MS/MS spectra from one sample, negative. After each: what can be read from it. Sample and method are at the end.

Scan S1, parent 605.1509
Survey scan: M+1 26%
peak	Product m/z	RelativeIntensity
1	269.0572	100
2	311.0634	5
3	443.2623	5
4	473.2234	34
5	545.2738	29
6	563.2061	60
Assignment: The ion is C28H29O15-. A better scan would help confirm this. Much of the strong signal is not assigned to this ion. Retention time: 57.7 min. Collision energy 35.

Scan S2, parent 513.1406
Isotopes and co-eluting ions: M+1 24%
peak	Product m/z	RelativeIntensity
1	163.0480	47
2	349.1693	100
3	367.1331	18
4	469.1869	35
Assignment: The ion is C26H25O11-. A better scan would help confirm this. Much of the strong signal is not assigned to this ion. Retention time: 58.8 min. Collision energy 35.

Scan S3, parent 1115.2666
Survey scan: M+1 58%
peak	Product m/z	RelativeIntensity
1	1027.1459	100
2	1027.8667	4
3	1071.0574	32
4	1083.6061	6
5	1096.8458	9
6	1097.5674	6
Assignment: Tentative composition C54H51O26-. Another ion of the same compound would help confirm this. Much of the strong signal is not assigned to this ion. Retention time: 57.7 min. Collision energy 35.

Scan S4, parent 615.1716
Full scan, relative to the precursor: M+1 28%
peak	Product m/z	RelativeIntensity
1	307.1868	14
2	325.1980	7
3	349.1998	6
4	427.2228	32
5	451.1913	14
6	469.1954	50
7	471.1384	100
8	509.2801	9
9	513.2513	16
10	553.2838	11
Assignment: The ion is C30H31O14-. A better scan would help confirm this. Much of the strong signal is not assigned to this ion. Retention time: 58.2 min. Collision energy 35.

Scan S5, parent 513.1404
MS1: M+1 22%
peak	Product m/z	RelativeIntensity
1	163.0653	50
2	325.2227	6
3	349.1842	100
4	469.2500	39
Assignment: The ion is C26H25O11-. A better scan would help confirm this. Retention time: 57.9 min. Collision energy 35.

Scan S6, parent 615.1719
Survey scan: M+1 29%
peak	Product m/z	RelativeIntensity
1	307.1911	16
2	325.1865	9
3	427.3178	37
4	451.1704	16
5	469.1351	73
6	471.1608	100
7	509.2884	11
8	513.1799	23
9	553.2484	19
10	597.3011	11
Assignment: The ion is C30H31O14-. A better scan would help confirm this. Much of the strong signal is not assigned to this ion. Retention time: 58.6 min. Collision energy 35.

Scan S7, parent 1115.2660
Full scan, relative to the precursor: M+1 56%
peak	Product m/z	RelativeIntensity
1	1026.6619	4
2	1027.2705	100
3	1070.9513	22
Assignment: Tentative composition C54H51O26-. Another ion of the same compound would help confirm this. Retention time: 58.0 min. Collision energy 35.

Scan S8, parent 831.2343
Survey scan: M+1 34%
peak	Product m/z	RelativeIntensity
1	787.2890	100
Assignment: Tentative composition C39H43O20-. A better scan would help confirm this. Much of the strong signal is not assigned to this ion. Retention time: 57.5 min. Collision energy 35.

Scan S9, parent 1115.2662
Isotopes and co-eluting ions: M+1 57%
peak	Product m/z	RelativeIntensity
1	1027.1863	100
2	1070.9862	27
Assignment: Tentative composition C54H51O26-. Another ion of the same compound would help confirm this. Retention time: 58.5 min. Collision energy 35.

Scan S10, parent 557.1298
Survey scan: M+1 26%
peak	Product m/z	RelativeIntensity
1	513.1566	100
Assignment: Tentative composition C27H25O13-. A better scan would help confirm this. Much of the strong signal is not assigned to this ion. Retention time: 58.4 min. Collision energy 35.

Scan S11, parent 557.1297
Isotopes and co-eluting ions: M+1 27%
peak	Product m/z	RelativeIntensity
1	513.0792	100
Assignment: Tentative composition C27H25O13-. A better scan would help confirm this. Much of the strong signal is not assigned to this ion. Retention time: 57.9 min. Collision energy 35.

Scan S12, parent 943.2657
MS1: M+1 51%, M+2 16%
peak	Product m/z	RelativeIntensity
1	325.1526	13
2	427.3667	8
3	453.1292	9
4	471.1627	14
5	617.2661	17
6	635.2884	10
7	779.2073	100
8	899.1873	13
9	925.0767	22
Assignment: Tentative composition C48H47O20-. Another ion of the same compound would help confirm this. Retention time: 58.5 min. Collision energy 35.
Peak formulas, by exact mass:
779.2073 C35H39O20-

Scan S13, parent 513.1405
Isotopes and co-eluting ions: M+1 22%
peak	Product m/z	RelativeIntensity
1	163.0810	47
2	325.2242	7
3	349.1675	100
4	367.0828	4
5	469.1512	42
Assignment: The ion is C26H25O11-. A better scan would help confirm this. Much of the strong signal is not assigned to this ion. Retention time: 58.3 min. Collision energy 35.

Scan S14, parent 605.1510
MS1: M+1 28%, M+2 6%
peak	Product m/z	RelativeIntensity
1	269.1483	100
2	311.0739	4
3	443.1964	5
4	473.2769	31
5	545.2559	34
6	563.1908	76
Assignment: Tentative composition C28H29O15-. A better scan would help confirm this. Much of the strong signal is not assigned to this ion. Retention time: 58.5 min. Collision energy 35.

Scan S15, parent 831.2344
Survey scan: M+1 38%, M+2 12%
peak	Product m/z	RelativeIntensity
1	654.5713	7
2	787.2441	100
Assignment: Tentative composition C39H43O20-. A better scan would help confirm this. Retention time: 57.9 min. Collision energy 35.
Peak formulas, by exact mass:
787.2441 C38H43O18- (loss of CO2)

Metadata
Listed for the study as a whole: Petroselinum crispum, blank sample
Acquired on: LTQ-FT (Thermo Fisher Scientific)
Sample metadata: organism: Petroselinum crispum; tissue: shoot; cultivar: Paramount; treatment: greenhouse grown, 34S labeled
Dataset: LC-MS analysis of parsley
